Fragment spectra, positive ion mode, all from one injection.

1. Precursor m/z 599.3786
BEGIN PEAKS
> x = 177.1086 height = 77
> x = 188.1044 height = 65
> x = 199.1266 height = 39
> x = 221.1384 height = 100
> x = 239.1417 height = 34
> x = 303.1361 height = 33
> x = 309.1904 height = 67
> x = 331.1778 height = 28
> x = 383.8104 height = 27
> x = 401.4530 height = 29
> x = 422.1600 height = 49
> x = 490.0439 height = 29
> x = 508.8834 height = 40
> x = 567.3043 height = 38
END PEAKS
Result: Tentative composition C32H55O10+. Much of the strong signal is not assigned to this ion. Observed at 242 s.

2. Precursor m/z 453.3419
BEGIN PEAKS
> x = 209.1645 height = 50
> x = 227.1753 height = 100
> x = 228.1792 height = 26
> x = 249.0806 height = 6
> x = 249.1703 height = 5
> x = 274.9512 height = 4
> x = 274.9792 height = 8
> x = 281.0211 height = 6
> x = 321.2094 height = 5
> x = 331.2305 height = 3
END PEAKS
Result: Tentative composition C24H45N4O4+. A better scan would help confirm this. (p = 0.70). Observed at 81 s.
Annotated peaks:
m/z 209.1645 C12H21N2O+
m/z 227.1753 C12H23N2O2+
m/z 249.1703 C13H21N4O+

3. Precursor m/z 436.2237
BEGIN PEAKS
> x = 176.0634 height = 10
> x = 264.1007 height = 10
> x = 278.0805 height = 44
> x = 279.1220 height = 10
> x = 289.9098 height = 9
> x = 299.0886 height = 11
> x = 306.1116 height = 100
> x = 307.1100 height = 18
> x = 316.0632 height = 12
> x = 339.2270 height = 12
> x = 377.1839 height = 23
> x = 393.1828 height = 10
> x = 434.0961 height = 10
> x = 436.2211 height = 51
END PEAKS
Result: Tentative composition C25H30N3O4+. A better scan would help confirm this. (p = 0.76). Observed at 236 s.
Annotated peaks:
m/z 264.1007 C17H14NO2+ (C8H16N2O2 lost)
m/z 278.0805 C17H12NO3+ (C8H18N2O lost)
m/z 299.0886 C15H13N3O4+•
m/z 306.1116 C19H16NO3+ (C6H14N2O lost)
m/z 307.1100 C23H15O+ (C2H15N3O3 lost)
m/z 377.1839 C23H25N2O3+ (C2H5NO lost)
m/z 436.2211 C25H30N3O4+ (precursor)

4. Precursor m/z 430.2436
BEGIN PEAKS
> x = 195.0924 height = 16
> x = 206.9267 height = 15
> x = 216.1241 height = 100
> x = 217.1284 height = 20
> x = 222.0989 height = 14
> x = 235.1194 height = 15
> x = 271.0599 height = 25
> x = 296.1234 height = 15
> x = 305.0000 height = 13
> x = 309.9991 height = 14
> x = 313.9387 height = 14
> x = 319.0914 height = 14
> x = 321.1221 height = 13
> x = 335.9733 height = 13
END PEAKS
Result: Tentative composition C21H36NO8+. A better scan would help confirm this. Much of the strong signal is not assigned to this ion. Observed at 198 s.

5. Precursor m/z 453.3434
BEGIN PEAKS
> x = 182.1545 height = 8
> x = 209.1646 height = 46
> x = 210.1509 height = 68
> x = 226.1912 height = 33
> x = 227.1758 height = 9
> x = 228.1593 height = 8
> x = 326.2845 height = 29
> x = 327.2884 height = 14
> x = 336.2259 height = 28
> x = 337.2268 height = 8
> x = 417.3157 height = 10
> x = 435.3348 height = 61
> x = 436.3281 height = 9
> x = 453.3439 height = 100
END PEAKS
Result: Ion formula C24H45N4O4+; adduct and structure open. Observed at 195 s.

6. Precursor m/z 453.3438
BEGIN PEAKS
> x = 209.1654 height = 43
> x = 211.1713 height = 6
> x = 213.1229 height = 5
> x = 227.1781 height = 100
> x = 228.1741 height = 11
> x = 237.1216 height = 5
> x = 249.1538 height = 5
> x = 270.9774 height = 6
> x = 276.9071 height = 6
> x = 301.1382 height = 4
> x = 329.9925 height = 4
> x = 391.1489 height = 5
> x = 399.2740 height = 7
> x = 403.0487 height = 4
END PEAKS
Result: Tentative composition C24H45N4O4+. A better scan would help confirm this. (p = 0.72). Observed at 80 s.
Annotated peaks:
m/z 209.1654 C12H21N2O+
m/z 213.1229 C10H17N2O3+
m/z 227.1781 C17H23+
m/z 228.1741 C16H22N+

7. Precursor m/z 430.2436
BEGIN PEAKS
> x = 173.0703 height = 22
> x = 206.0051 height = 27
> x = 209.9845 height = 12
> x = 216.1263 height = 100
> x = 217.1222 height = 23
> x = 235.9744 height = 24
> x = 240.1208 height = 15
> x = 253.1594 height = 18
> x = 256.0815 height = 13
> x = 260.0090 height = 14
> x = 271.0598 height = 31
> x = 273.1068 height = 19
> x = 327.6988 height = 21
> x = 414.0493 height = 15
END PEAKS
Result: Tentative composition C21H36NO8+. A better scan would help confirm this. Much of the strong signal is not assigned to this ion. Observed at 195 s.

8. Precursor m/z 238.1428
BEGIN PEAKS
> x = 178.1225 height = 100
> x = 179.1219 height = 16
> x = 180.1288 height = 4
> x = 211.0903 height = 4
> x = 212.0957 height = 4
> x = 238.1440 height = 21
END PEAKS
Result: Tentative composition C13H20NO3+. (p = 0.57). Observed at 299 s.
Annotated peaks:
m/z 178.1225 C11H16NO+ (C2H4O2 lost)
m/z 238.1440 C13H20NO3+ (precursor)

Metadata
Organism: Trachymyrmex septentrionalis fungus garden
Acquired on: maXis
Study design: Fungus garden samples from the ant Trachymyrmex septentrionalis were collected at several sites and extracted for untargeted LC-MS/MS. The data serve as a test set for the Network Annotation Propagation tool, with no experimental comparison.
Method: C18 reversed phase, ESI, maXis Q-TOF
Material: fungus garden
Extract: dichloromethane/methanol
Title: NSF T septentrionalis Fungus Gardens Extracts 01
